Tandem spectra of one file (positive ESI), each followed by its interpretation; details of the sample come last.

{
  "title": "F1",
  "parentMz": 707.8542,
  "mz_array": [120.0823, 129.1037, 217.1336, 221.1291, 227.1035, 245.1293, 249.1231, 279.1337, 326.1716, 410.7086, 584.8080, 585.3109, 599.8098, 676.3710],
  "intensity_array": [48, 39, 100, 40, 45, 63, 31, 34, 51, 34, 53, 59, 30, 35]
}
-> By mass alone: 129.1037 C6H13N2O+. No confident formula. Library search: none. Elutes at 248 s.

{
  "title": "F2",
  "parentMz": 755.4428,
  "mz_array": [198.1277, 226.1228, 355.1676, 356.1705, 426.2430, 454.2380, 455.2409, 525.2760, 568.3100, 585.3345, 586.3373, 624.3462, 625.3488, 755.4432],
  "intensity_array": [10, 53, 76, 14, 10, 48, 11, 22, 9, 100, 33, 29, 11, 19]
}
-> No confident formula. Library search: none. Elutes at 240 s.

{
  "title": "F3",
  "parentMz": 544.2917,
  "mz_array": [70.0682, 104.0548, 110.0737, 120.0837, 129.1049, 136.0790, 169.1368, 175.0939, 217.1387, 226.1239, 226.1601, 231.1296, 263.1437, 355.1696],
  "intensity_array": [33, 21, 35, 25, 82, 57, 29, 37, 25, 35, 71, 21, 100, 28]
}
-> Best ion formula, uncertain: C27H46NO8S+. This spectrum alone may not be enough to confirm it. Estimated probability 0.52. Elutes at 235 s.
Fragment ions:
- 226.1239 C15H16NO+
- 226.1601 C16H20N+
- 263.1437 C19H19O+

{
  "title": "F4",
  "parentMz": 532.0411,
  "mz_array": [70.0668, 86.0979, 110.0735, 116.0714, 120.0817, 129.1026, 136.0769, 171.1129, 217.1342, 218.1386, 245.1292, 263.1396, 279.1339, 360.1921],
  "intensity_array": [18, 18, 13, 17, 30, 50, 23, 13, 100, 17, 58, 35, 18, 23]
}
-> By mass alone: 120.0817 C8H10N+, 116.0714 C5H10NO2+, 86.0979 C5H12N+, 70.0668 C4H8N+. Possible markers: 120.0817 (phenylalanine immonium), 86.0979 (leucine or isoleucine immonium), 70.0668 (proline immonium). No confident formula. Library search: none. Elutes at 231 s.

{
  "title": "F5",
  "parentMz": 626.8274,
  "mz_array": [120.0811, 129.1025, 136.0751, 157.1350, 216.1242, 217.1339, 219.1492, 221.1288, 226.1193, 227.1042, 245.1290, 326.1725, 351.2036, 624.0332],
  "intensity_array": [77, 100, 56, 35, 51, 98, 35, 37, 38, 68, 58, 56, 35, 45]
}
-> By mass alone: 157.1350 C8H17N2O+, 120.0811 C8H10N+. Possible markers: 120.0811 (phenylalanine immonium). No confident formula. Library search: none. Elutes at 250 s.

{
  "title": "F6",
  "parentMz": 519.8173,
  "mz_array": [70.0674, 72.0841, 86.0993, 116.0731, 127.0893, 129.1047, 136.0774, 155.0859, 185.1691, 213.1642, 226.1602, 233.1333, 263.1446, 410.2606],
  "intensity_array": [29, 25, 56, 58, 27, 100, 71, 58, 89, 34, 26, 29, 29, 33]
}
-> By mass alone: 155.0859 C12H11+. No confident formula. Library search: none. Elutes at 245 s.

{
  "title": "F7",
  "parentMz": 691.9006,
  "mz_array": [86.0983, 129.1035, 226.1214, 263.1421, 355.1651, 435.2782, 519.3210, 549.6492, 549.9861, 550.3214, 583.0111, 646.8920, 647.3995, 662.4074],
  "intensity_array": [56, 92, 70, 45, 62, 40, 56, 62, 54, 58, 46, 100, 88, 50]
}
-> By mass alone: 129.1035 C6H13N2O+. No confident formula. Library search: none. Elutes at 247 s.

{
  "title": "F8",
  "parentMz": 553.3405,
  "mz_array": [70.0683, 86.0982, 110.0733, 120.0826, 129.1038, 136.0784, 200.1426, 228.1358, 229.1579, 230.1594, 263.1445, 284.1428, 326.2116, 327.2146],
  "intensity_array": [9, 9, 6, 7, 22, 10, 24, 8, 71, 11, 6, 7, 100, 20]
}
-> By mass alone: 129.1038 C6H13N2O+, 86.0982 C5H12N+. No confident formula. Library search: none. Elutes at 234 s.

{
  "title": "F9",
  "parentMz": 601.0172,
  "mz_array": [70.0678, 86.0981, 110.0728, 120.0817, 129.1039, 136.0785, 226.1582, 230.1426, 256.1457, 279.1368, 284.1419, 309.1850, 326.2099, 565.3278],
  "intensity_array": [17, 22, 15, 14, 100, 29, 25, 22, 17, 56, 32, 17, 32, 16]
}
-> By mass alone: 129.1039 C6H13N2O+, 120.0817 C8H10N+, 86.0981 C5H12N+. Possible markers: 86.0981 (leucine or isoleucine immonium). No confident formula. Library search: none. Elutes at 233 s.

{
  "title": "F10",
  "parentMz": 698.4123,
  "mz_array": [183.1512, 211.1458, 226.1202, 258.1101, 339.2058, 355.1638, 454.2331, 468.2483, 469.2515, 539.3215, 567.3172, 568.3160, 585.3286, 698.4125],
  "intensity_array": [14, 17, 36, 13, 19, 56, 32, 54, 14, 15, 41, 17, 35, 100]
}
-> No confident formula. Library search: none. Elutes at 232 s.

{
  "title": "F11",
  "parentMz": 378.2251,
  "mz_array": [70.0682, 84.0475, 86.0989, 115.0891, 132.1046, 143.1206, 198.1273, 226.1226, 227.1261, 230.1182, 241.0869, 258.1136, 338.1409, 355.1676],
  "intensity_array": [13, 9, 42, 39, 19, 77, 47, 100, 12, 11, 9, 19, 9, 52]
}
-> Likely calcium adduct ion: CaC15H36N3O5+. Estimated probability 0.51. Elutes at 240 s.

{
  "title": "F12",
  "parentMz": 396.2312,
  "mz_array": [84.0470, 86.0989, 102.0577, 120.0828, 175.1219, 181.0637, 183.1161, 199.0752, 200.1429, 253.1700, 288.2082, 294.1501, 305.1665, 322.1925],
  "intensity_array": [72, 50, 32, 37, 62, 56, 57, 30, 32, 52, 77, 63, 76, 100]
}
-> Precursor loses C3H9NO2 to 305.1665. No confident formula. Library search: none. Elutes at 243 s.

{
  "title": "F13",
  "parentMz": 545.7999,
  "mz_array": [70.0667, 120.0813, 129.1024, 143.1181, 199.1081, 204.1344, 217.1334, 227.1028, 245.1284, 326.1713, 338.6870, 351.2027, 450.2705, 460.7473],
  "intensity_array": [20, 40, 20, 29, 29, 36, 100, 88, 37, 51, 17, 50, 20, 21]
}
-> By mass alone: 120.0813 C8H10N+, 70.0667 C4H8N+. Possible markers: 120.0813 (phenylalanine immonium), 70.0667 (proline immonium). No confident formula. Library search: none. Elutes at 252 s.

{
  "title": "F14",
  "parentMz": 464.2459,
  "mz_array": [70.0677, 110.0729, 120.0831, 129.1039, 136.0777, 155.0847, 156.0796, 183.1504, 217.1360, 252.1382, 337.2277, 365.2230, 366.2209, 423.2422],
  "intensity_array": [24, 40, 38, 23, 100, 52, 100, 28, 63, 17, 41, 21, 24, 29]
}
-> By mass alone: 129.1039 C6H13N2O+. No confident formula. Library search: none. Elutes at 233 s.

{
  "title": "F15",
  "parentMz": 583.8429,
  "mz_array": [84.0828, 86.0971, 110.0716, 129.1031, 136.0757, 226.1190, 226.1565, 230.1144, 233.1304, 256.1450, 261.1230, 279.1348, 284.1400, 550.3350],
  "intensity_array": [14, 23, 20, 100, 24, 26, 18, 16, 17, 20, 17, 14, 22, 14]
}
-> By mass alone: 86.0971 C5H12N+. Possible markers: 86.0971 (leucine or isoleucine immonium). No confident formula. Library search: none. Elutes at 248 s.

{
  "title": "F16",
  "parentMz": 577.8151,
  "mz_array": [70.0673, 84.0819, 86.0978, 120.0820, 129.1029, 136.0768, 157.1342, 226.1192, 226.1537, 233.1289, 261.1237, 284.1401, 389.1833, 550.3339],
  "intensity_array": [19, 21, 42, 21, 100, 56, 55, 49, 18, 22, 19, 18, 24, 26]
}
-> By mass alone: 120.0820 C8H10N+, 86.0978 C5H12N+, 84.0819 C5H10N+. Possible markers: 120.0820 (phenylalanine immonium), 86.0978 (leucine or isoleucine immonium), 84.0819 (lysine or pipecolate immonium). No confident formula. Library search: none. Elutes at 250 s.

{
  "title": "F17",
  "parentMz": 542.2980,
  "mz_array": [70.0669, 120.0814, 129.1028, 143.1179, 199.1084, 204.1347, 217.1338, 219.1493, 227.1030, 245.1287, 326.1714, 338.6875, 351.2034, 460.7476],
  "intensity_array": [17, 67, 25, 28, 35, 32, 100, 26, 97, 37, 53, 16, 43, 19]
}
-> By mass alone: 120.0814 C8H10N+. Possible markers: 120.0814 (phenylalanine immonium). No confident formula. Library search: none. Elutes at 252 s.

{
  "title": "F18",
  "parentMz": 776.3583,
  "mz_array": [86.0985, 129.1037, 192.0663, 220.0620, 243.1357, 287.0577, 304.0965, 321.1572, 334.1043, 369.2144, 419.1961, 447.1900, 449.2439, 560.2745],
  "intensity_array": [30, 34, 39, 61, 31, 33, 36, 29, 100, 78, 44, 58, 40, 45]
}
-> By mass alone: 129.1037 C6H13N2O+. No confident formula. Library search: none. Elutes at 231 s.

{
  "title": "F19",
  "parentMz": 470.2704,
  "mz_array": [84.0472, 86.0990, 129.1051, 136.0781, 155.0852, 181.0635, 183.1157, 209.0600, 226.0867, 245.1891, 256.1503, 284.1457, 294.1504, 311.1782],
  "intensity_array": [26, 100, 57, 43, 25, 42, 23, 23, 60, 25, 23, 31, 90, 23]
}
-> No confident formula. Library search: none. Elutes at 240 s.

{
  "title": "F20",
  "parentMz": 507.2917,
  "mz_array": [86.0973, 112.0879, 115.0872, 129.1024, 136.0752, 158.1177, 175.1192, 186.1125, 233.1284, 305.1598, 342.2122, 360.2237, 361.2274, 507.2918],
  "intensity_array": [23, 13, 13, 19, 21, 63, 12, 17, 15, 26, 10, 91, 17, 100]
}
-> By mass alone: 115.0872 C5H11N2O+, 86.0973 C5H12N+. Possible markers: 86.0973 (leucine or isoleucine immonium). No confident formula. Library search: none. Elutes at 255 s.

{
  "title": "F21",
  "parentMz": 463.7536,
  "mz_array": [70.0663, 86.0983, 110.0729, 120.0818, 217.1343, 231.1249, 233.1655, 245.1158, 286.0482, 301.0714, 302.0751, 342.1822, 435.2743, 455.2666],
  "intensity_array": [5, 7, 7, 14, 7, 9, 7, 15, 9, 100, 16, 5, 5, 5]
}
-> By mass alone: 120.0818 C8H10N+, 70.0663 C4H8N+. No confident formula. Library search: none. Elutes at 249 s.

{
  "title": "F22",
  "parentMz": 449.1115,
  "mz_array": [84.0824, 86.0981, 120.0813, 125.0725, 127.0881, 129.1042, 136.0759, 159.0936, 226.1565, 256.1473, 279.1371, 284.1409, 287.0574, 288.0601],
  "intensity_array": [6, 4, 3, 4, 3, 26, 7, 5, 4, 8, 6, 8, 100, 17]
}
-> Precursor loses C6H10O5 to 287.0574. By mass alone: 84.0824 C5H10N+. No confident formula. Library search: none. Elutes at 232 s.

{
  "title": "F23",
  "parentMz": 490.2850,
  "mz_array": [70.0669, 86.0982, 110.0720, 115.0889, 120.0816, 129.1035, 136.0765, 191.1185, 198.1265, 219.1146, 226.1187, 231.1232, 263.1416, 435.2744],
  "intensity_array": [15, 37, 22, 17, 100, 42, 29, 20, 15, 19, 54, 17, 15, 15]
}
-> By mass alone: 129.1035 C6H13N2O+, 120.0816 C8H10N+. Possible markers: 120.0816 (phenylalanine immonium). No confident formula. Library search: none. Elutes at 249 s.

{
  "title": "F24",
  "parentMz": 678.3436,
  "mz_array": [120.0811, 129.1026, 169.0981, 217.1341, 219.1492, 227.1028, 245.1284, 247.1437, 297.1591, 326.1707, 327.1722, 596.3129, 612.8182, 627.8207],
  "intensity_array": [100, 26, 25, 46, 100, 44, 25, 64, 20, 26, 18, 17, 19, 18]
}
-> By mass alone: 120.0811 C8H10N+. Possible markers: 120.0811 (phenylalanine immonium). No confident formula. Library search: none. Elutes at 253 s.

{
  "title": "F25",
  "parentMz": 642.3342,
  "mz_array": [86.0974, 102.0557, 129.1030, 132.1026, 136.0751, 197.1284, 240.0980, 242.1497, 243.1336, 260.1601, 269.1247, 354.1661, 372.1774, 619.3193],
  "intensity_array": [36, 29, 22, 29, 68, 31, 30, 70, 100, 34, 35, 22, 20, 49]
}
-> By mass alone: 102.0557 C4H8NO2+, 86.0974 C5H12N+. Possible markers: 86.0974 (leucine or isoleucine immonium). No confident formula. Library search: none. Elutes at 254 s.

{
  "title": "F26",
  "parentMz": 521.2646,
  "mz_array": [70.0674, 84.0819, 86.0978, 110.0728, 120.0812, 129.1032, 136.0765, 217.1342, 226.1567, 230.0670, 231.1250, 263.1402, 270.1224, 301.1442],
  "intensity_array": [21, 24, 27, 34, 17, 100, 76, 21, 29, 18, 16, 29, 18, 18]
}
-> By mass alone: 120.0812 C8H10N+, 86.0978 C5H12N+, 84.0819 C5H10N+. Possible markers: 120.0812 (phenylalanine immonium), 86.0978 (leucine or isoleucine immonium), 84.0819 (lysine or pipecolate immonium). No confident formula. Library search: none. Elutes at 230 s.

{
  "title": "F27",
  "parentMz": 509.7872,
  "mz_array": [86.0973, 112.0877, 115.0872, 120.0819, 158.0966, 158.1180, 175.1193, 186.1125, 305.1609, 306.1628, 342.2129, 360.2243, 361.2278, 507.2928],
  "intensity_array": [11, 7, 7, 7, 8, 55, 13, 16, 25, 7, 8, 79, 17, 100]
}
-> By mass alone: 120.0819 C8H10N+, 115.0872 C5H11N2O+, 86.0973 C5H12N+. No confident formula. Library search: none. Elutes at 253 s.

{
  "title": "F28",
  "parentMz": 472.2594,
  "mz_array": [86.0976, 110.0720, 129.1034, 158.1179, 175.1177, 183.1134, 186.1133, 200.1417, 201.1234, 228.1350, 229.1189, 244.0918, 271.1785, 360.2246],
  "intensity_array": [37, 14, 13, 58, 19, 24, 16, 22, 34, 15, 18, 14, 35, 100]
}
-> By mass alone: 86.0976 C5H12N+. Possible markers: 86.0976 (leucine or isoleucine immonium). No confident formula. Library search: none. Elutes at 250 s.

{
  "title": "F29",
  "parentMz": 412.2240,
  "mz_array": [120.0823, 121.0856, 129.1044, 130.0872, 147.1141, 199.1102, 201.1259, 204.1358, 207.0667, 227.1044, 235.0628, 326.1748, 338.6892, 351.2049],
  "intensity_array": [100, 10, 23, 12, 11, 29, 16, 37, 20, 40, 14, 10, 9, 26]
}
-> Ranked ion formulas (unconfirmed): C23H30N3O4+ 0.38. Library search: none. Elutes at 232 s.

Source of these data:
Source given for the study: food metagenome
MS platform: maXis
Preparation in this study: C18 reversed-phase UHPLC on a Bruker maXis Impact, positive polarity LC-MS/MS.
Material: home made stuffed peppers (cumin, salt, pepper, creamcheese, chedar cheese, mozerella cheese, bacon, jalipino peppers)
Setting: food
Method: maXis Impact C18 RP-UHPLC positive mode
Study: GFOP CMI workshop test data
Keywords: CMI workshop
